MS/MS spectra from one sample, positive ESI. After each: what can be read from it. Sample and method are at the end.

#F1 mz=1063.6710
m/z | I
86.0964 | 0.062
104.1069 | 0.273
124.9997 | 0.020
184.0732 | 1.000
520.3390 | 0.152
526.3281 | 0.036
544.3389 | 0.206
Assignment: Fragments with one fitting formula: 104.1069 C5H14NO+, 86.0964 C5H12N+. Often a marker: 104.1069 (choline); isomers are possible. No formula scored well. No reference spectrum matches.

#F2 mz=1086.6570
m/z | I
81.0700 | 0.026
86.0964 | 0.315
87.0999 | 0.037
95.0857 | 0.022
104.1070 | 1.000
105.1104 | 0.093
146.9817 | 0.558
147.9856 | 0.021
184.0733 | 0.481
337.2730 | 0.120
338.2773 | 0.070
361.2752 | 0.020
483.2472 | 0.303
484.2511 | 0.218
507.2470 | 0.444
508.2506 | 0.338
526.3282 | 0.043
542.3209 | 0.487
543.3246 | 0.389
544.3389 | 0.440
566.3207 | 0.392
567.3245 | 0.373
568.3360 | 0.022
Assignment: Fragments with one fitting formula: 104.1070 C5H14NO+, 86.0964 C5H12N+. Often a marker: 104.1070 (choline); isomers are possible. No formula scored well. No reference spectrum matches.

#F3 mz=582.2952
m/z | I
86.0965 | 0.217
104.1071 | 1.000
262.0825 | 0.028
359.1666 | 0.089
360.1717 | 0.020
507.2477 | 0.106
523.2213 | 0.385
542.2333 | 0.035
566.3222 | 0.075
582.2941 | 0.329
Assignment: Tentatively the lipid LPC 20:4 (C28H50NO7P, [M+K]+). This ion alone may not settle the call.
Peak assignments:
- 86.0965 C5H12N+
- 104.1071 C5H14NO+
- 523.2213 C25H41KO7P+ (C3H9N lost)
- 582.2941 C28H50KNO7P+ (precursor)

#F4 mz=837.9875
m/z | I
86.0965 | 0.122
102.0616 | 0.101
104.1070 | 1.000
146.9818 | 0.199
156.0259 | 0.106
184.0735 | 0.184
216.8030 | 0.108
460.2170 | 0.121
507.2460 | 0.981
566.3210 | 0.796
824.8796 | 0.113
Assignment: Fragments with one fitting formula: 104.1070 C5H14NO+, 86.0965 C5H12N+. Often a marker: 104.1070 (choline); isomers are possible. No formula scored well. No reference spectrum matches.

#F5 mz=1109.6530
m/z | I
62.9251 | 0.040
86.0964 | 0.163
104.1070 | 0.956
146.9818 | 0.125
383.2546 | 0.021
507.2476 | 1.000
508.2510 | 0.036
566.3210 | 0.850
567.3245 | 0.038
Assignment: Best ion formula, uncertain: C56H100N2NaO14P2+. Class: Glycerophospholipids.
Peak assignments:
- 86.0964 C5H12N+
- 104.1070 C5H14NO+
- 146.9818 C2H5NaO4P+

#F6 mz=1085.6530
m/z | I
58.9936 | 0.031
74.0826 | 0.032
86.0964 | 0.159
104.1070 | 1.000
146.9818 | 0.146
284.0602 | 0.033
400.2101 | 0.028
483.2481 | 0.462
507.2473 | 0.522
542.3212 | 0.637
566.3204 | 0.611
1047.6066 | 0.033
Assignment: Fragments with one fitting formula: 104.1070 C5H14NO+, 86.0964 C5H12N+. Often a marker: 104.1070 (choline), 86.0964 (leucine or isoleucine immonium); isomers are possible. No formula scored well. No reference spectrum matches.

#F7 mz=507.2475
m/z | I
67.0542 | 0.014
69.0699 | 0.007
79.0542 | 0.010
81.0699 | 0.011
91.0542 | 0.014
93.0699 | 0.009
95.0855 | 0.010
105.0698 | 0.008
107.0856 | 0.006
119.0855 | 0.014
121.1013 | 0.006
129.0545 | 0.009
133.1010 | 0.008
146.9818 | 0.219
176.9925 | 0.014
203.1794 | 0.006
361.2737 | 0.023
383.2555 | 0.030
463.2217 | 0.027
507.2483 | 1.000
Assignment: Fragments with one fitting formula: 119.0855 C9H11+, 91.0542 C7H7+, 81.0699 C6H9+, 67.0542 C5H7+. Tentative formulas, best first: C25H41NaO7P+ (score 0.36, explains 100%). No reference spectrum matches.

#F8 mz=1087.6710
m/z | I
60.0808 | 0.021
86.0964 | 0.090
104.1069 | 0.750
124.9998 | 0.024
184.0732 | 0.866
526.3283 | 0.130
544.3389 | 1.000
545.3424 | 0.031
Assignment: Best ion formula, uncertain: C56H101N2O14P2+.
Peak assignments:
- 86.0964 C5H12N+
- 104.1069 C5H14NO+
- 184.0732 C5H15NO4P+
